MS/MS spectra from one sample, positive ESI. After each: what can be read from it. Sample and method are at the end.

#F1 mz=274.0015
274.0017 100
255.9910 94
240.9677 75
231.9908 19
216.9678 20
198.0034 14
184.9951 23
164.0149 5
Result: Likely 7-hydroxy-5,8-bis(methylsulanyl)-4H-1,4-benzothiazin-3-one, CSc1cc(O)c(SC)c2c1NC(=O)CS2 (C10H11NO2S3, [M+H]+). Likely class: Benzothiazines. RT = 6.7 min.
Peaks: 274.0017 precursor; 255.9910 C10H10NOS3+ loss of H2O; 231.9908 C8H10NOS3+ loss of C2H2O; 198.0034 C8H8NOS2+ loss of C2H4OS; 164.0149 C8H6NOS+
Chance of each structure for C10H11NO2S3 [M+H]+: 7-hydroxy-5,8-bis(methylsulanyl)-4H-1,4-benzothiazin-3-one, CSc1cc(O)c(SC)c2c1NC(=O)CS2 (0.87); not listed (0.13)

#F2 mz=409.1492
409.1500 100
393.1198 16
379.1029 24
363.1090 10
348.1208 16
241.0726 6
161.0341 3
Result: Likely formula C21H20N4O5 ([M+H]+, ion C21H21N4O5+). A better scan would help confirm this. RT = 5.4 min.
Peaks: 409.1500 precursor; 393.1198 C20H17N4O5+ loss of CH4; 379.1029 C19H15N4O5+ loss of C2H6; 363.1090 C19H15N4O4+ loss of C2H6O; 161.0341 C8H5N2O2+

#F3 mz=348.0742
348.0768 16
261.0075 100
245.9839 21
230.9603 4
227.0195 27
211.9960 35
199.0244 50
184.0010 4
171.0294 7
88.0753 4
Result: Ion formula probably C14H22NO3S3+. RT = 5.2 min.
Peaks: 348.0768 precursor; 261.0075 C10H13O2S3+ loss of C4H9NO; 230.9603 C8H7O2S3+; 199.0244 C9H11OS2+; 171.0294 C8H11S2+

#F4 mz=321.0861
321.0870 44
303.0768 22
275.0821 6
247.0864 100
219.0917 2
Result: Likely formula C18H12N2O4 ([M+H]+, ion C18H13N2O4+). RT = 7.5 min.
Peaks: 321.0870 precursor; 303.0768 C18H11N2O3+ loss of H2O; 275.0821 C17H11N2O2+ loss of CH2O2; 247.0864 C16H11N2O+ loss of C2H2O3

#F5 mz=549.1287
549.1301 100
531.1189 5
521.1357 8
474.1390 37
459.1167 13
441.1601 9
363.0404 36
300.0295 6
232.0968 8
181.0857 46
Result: Mass differences fit H2O to 531.1189, CO to 521.1357. Tentative formulas, best first: C24H25N2O13+, score 0.09. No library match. RT = 7.5 min

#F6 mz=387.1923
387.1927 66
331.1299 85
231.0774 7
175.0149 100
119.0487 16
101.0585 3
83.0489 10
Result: Ion formula probably C21H27N2O5+. A better scan would help confirm this. RT = 10.0 min.
Peaks: 387.1927 precursor; 331.1299 C17H19N2O5+ loss of C4H8; 231.0774 C12H11N2O3+; 119.0487 C8H7O+; 83.0489 C5H7O+

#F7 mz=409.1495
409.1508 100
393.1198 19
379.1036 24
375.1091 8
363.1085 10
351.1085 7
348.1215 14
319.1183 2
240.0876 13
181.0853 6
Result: Likely formula C21H20N4O5 ([M+H]+, ion C21H21N4O5+). RT = 5.6 min.
Peaks: 409.1508 precursor; 393.1198 C20H17N4O5+ loss of CH4; 379.1036 C19H15N4O5+ loss of C2H6; 375.1091 C20H15N4O4+ loss of CH6O; 363.1085 C19H15N4O4+ loss of C2H6O; 351.1085 C18H15N4O4+ loss of C3H6O; 319.1183 C18H15N4O2+ loss of C3H6O3; 181.0853 C10H13O3+

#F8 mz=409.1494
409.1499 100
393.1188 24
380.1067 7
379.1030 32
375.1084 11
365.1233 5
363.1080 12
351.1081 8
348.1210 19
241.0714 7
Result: Mass differences fit C2H6O to 363.1080. Tentative formulas, best first: C20H25O9+, score 0.69; C21H21N4O5+, score 0.09. If right, neutral C20H24O9, [M+H]+. Assuming C20H25O9+: peaks explained: 393.1188 C19H21O9+, 379.1030 C18H19O9+, 375.1084 C19H19O8+, 365.1233 C18H21O8+, 363.1080 C18H19O8+, 351.1081 C17H19O8+, 241.0714 C11H13O6+. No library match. RT = 5.9 min

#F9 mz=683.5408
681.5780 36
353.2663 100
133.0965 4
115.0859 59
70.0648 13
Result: Fragments with one fitting formula: 115.0859 C5H11N2O+, 70.0648 C4H8N+. Formula: undetermined. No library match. RT = 14.8 min

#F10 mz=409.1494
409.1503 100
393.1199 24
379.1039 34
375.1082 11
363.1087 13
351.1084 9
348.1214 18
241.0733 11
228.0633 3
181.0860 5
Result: Likely formula C21H20N4O5 ([M+H]+, ion C21H21N4O5+). RT = 5.6 min.
Peaks: 409.1503 precursor; 393.1199 C20H17N4O5+ loss of CH4; 379.1039 C19H15N4O5+ loss of C2H6; 375.1082 C20H15N4O4+ loss of CH6O; 363.1087 C19H15N4O4+ loss of C2H6O; 351.1084 C18H15N4O4+ loss of C3H6O; 228.0633 C13H10NO3+; 181.0860 C10H13O3+

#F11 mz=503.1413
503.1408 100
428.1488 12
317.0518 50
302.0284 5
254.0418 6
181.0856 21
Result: Ion formula probably C23H27N4O5S2+. A better scan would help confirm this. RT = 6.6 min.
Peaks: 503.1408 precursor; 302.0284 C15H12NO2S2+; 181.0856 C10H13O3+

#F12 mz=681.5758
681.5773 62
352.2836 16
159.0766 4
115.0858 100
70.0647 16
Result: [M+H]+ of C40H76N2O6; a weak lead is CCCCCCCCCCCCCC(CC(=O)NC(CCCN)C(=O)O)OC(=O)CC(O)CCCCCCCC1CC1CCCCCC or something close to it. Likely class: Carboxylic acids and derivatives. RT = 14.8 min.
Peaks: 681.5773 precursor; 352.2836 C21H38NO3+; 159.0766 C6H11N2O3+; 115.0858 C5H11N2O+; 70.0647 C4H8N+
Chance of each structure for C40H76N2O6 [M+H]+: CCCCCCCCCCCCCC(CC(=O)NC(CCCN)C(=O)O)OC(=O)C(O)CCCCCCCCC1CC1CCCCCC (0.30); CCCCCCCCCCCCCC(CC(=O)NC(CCCN)C(=O)O)OC(=O)CC(O)CCCCCCCC1CC1CCCCCC (0.24); not listed (0.46)

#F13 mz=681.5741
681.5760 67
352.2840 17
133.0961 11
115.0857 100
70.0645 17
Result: [M+H]+ of C40H76N2O6; a weak lead is CCCCCCCCCCCCCC(CC(=O)NC(CCCN)C(=O)O)OC(=O)CC(O)CCCCCCCC1CC1CCCCCC or something close to it. RT = 15.1 min.
Peaks: 681.5760 precursor; 352.2840 C21H38NO3+; 133.0961 C5H13N2O2+; 115.0857 C5H11N2O+; 70.0645 C4H8N+
Chance of each structure for C40H76N2O6 [M+H]+: CCCCCCCCCCCCCC(CC(=O)NC(CCCN)C(=O)O)OC(=O)C(O)CCCCCCCCC1CC1CCCCCC (0.30); CCCCCCCCCCCCCC(CC(=O)NC(CCCN)C(=O)O)OC(=O)CC(O)CCCCCCCC1CC1CCCCCC (0.24); not listed (0.46)

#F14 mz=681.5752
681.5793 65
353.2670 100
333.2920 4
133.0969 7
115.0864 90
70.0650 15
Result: [M+H]+ of C40H76N2O6; a weak lead is CCCCCCCCCCCCCC(CC(=O)NC(CCCN)C(=O)O)OC(=O)C(O)CCCCCCCCC1CC1CCCCCC or something close to it. RT = 14.6 min.
Peaks: 681.5793 precursor; 353.2670 C21H37O4+; 333.2920 C21H37N2O+; 133.0969 C5H13N2O2+; 115.0864 C5H11N2O+; 70.0650 C4H8N+
Chance of each structure for C40H76N2O6 [M+H]+: CCCCCCCCCCCCCC(CC(=O)NC(CCCN)C(=O)O)OC(=O)C(O)CCCCCCCCC1CC1CCCCCC (0.32); CCCCCCCCCCCCCC(CC(=O)NC(CCCN)C(=O)O)OC(=O)CC(O)CCCCCCCC1CC1CCCCCC (0.32); not listed (0.36)

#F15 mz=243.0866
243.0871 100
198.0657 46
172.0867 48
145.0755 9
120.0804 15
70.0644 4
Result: Tentatively lumichrome, Cc1cc2nc3[nH]c(=O)[nH]c(=O)c3nc2cc1C (C12H10N4O2, [M+H]+). Likely class: Pteridines and derivatives. RT = 5.2 min.
Peaks: 243.0871 precursor; 198.0657 C11H8N3O+ loss of CH3NO; 172.0867 C10H10N3+ loss of C2HNO2; 145.0755 C9H9N2+ loss of C3H2N2O2
Chance of each structure for C12H10N4O2 [M+H]+: lumichrome, Cc1cc2nc3[nH]c(=O)[nH]c(=O)c3nc2cc1C (0.58); 8,9-dimethyl-1H-pyrimido[5,4-c]cinnoline-2,4-dione, Cc1cc2nnc3c(=O)[nH]c(=O)[nH]c3c2cc1C (0.05); 6,9-dimethyl-1H-benzo[g]pteridine-2,4-dione, Cc1ccc(C)c2nc3c(=O)[nH]c(=O)[nH]c3nc12 (0.03); Cc1cc2nc3[nH]c(=O)c(=O)[nH]c3nc2cc1C (0.03); not listed (0.31)

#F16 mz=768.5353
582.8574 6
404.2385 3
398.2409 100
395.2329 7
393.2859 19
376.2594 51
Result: Ion formula probably C42H70N7O6+. This ion alone may not settle the call. RT = 9.6 min

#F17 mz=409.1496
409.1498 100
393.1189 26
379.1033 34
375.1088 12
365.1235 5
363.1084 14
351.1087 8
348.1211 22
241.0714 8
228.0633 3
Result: Likely formula C21H20N4O5 ([M+H]+, ion C21H21N4O5+). A better scan would help confirm this. RT = 5.9 min.
Peaks: 409.1498 precursor; 393.1189 C20H17N4O5+ loss of CH4; 379.1033 C19H15N4O5+ loss of C2H6; 375.1088 C20H15N4O4+ loss of CH6O; 365.1235 C19H17N4O4+ loss of C2H4O; 363.1084 C19H15N4O4+ loss of C2H6O; 351.1087 C18H15N4O4+ loss of C3H6O; 241.0714 C12H9N4O2+; 228.0633 C13H10NO3+

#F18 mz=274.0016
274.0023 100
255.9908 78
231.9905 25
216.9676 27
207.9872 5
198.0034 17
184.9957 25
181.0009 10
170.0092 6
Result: Likely 7-hydroxy-5,8-bis(methylsulanyl)-4H-1,4-benzothiazin-3-one, CSc1cc(O)c(SC)c2c1NC(=O)CS2 (C10H11NO2S3, [M+H]+). Likely class: Benzothiazines. RT = 6.6 min.
Peaks: 274.0023 precursor; 255.9908 C10H10NOS3+ loss of H2O; 231.9905 C8H10NOS3+ loss of C2H2O; 207.9872 C9H6NOS2+ loss of CH6OS; 198.0034 C8H8NOS2+ loss of C2H4OS; 170.0092 C7H8NS2+
Chance of each structure for C10H11NO2S3 [M+H]+: 7-hydroxy-5,8-bis(methylsulanyl)-4H-1,4-benzothiazin-3-one, CSc1cc(O)c(SC)c2c1NC(=O)CS2 (0.85); not listed (0.15)

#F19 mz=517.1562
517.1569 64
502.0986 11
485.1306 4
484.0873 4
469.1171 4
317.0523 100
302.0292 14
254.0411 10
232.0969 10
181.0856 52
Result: Ion formula probably C24H29N4O5S2+. RT = 7.3 min.
Peaks: 517.1569 precursor; 485.1306 C23H25N4O4S2+ loss of CH4O; 302.0292 C15H12NO2S2+; 181.0856 C10H13O3+

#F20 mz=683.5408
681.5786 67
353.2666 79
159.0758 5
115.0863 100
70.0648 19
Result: Fragments with one fitting formula: 115.0863 C5H11N2O+, 70.0648 C4H8N+. Formula: undetermined. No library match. RT = 14.5 min

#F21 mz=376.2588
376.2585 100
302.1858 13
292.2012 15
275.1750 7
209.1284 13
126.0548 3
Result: Tentatively CC(C)(C)C(=O)Nc1cc(NC(=O)C(C)(C)C)cc(NC(=O)C(C)(C)C)c1 (C21H33N3O3, [M+H]+). RT = 9.4 min.
Peaks: 376.2585 precursor; 302.1858 C17H24N3O2+ loss of C4H10O; 275.1750 C16H23N2O2+; 209.1284 C11H17N2O2+; 126.0548 C6H8NO2+
Chance of each structure for C21H33N3O3 [M+H]+: CC(C)(C)C(=O)Nc1cc(NC(=O)C(C)(C)C)cc(NC(=O)C(C)(C)C)c1 (0.66); not listed (0.34)

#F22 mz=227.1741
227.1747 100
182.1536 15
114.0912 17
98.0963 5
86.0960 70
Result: Likely formula C12H22N2O2 ([M+H]+, ion C12H23N2O2+). RT = 5.7 min.
Peaks: 227.1747 precursor; 182.1536 C11H20NO+ loss of CH3NO; 114.0912 C6H12NO+; 98.0963 C6H12N+; 86.0960 C5H12N+

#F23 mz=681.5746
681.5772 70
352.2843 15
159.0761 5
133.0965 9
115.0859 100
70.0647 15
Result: [M+H]+ of C40H76N2O6; a weak lead is CCCCCCCCCCCCCC(CC(=O)NC(CCCN)C(=O)O)OC(=O)CC(O)CCCCCCCC1CC1CCCCCC or something close to it. Likely class: Carboxylic acids and derivatives. RT = 14.9 min.
Peaks: 681.5772 precursor; 352.2843 C21H38NO3+; 159.0761 C6H11N2O3+; 133.0965 C5H13N2O2+; 115.0859 C5H11N2O+; 70.0647 C4H8N+
Chance of each structure for C40H76N2O6 [M+H]+: CCCCCCCCCCCCCC(CC(=O)NC(CCCN)C(=O)O)OC(=O)C(O)CCCCCCCCC1CC1CCCCCC (0.30); CCCCCCCCCCCCCC(CC(=O)NC(CCCN)C(=O)O)OC(=O)CC(O)CCCCCCCC1CC1CCCCCC (0.24); not listed (0.46)

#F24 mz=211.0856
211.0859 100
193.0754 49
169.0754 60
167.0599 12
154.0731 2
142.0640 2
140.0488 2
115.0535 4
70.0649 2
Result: Likely 1-acetyl beta carboline, CC(=O)c1nccc2c1[nH]c1ccccc12 (C13H10N2O, [M+H]+). RT = 7.7 min.
Peaks: 211.0859 precursor; 193.0754 C13H9N2+ loss of H2O; 169.0754 C11H9N2+ loss of C2H2O; 167.0599 C11H7N2+ loss of C2H4O; 115.0535 C9H7+ loss of C4H4N2O
Chance of each structure for C13H10N2O [M+H]+: 1-acetyl beta carboline, CC(=O)c1nccc2c1[nH]c1ccccc12 (0.74); 1-(3H-benzo[e]benzimidazol-2-yl)ethanone, CC(=O)c1nc2c(ccc3ccccc32)[nH]1 (0.05); not listed (0.21)

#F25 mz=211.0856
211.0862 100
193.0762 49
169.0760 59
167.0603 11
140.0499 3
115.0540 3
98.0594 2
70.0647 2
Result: Likely 1-acetyl beta carboline, CC(=O)c1nccc2c1[nH]c1ccccc12 (C13H10N2O, [M+H]+). RT = 7.7 min.
Peaks: 211.0862 precursor; 193.0762 C13H9N2+ loss of H2O; 169.0760 C11H9N2+ loss of C2H2O; 167.0603 C11H7N2+ loss of C2H4O; 140.0499 C10H6N+ loss of C3H5NO; 115.0540 C9H7+ loss of C4H4N2O
Chance of each structure for C13H10N2O [M+H]+: 1-acetyl beta carboline, CC(=O)c1nccc2c1[nH]c1ccccc12 (0.74); 1-(3H-benzo[e]benzimidazol-2-yl)ethanone, CC(=O)c1nc2c(ccc3ccccc32)[nH]1 (0.05); not listed (0.21)

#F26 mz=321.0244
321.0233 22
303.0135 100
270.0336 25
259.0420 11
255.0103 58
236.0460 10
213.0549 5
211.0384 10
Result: Reads as metal adduct ion. RT = 9.9 min

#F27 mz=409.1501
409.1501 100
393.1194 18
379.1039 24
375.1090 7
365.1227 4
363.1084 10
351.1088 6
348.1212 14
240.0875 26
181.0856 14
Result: Likely formula C21H20N4O5 ([M+H]+, ion C21H21N4O5+). RT = 5.7 min.
Peaks: 409.1501 precursor; 393.1194 C20H17N4O5+ loss of CH4; 379.1039 C19H15N4O5+ loss of C2H6; 375.1090 C20H15N4O4+ loss of CH6O; 365.1227 C19H17N4O4+ loss of C2H4O; 363.1084 C19H15N4O4+ loss of C2H6O; 351.1088 C18H15N4O4+ loss of C3H6O; 181.0856 C10H13O3+

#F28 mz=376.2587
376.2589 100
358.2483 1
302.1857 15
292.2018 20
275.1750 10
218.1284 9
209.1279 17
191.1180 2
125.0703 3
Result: Tentatively CC(C)(C)C(=O)Nc1cc(NC(=O)C(C)(C)C)cc(NC(=O)C(C)(C)C)c1 (C21H33N3O3, [M+H]+). Likely class: Benzene and substituted derivatives. RT = 9.4 min.
Peaks: 376.2589 precursor; 302.1857 C17H24N3O2+ loss of C4H10O; 275.1750 C16H23N2O2+; 218.1284 C12H16N3O+; 209.1279 C11H17N2O2+; 191.1180 C11H15N2O+; 125.0703 C6H9N2O+
Chance of each structure for C21H33N3O3 [M+H]+: CC(C)(C)C(=O)Nc1cc(NC(=O)C(C)(C)C)cc(NC(=O)C(C)(C)C)c1 (0.69); not listed (0.31)

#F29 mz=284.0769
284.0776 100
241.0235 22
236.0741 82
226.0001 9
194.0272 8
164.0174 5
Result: Likely formula C13H17NO2S2 ([M+H]+, ion C13H18NO2S2+). RT = 10.4 min.
Peaks: 284.0776 precursor; 236.0741 C12H14NO2S+ loss of CH4S; 226.0001 C9H8NO2S2+ loss of C4H10

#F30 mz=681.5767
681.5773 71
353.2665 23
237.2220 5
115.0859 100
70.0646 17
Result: [M+H]+ of C40H76N2O6; a weak lead is CCCCCCCCCCCCCC(CC(=O)NC(CCCN)C(=O)O)OC(=O)C(O)CCCCCCCCC1CC1CCCCCC or something close to it. RT = 14.8 min.
Peaks: 681.5773 precursor; 237.2220 C16H29O+; 115.0859 C5H11N2O+; 70.0646 C4H8N+
Chance of each structure for C40H76N2O6 [M+H]+: CCCCCCCCCCCCCC(CC(=O)NC(CCCN)C(=O)O)OC(=O)C(O)CCCCCCCCC1CC1CCCCCC (0.32); CCCCCCCCCCCCCC(CC(=O)NC(CCCN)C(=O)O)OC(=O)CC(O)CCCCCCCC1CC1CCCCCC (0.32); not listed (0.36)

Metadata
Sample origin: Burkholderia cenocepacia
Acquired on: impact II
Sample: time: 48 h; extract: ethyl acetate liquid-liquid; medium: LB; dose: 30 uM; strain: C5424
Project: Burkholderia trimethoprim SCFM2vsLB
MassIVE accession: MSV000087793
